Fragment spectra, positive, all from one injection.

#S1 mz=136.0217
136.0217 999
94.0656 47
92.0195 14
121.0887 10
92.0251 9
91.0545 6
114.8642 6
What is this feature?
No confident formula. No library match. RT = 1.5 min

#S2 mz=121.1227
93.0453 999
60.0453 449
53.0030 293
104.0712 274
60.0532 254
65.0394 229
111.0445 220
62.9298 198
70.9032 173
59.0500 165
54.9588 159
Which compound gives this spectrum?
No confident formula. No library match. RT = 1.5 min

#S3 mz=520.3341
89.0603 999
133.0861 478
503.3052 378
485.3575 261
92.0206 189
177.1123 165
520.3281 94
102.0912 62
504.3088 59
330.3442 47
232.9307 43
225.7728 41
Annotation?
Low-mass fragments fit 133.0861 C6H13O3+, 89.0603 C4H9O2+. Possible markers: 133.0861 (polyethylene glycol unit), 89.0603 (polyethylene glycol unit). No confident formula. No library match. RT = 1.5 min

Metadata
Species: Homo sapiens
Acquired on: Q-Exactive MS
Study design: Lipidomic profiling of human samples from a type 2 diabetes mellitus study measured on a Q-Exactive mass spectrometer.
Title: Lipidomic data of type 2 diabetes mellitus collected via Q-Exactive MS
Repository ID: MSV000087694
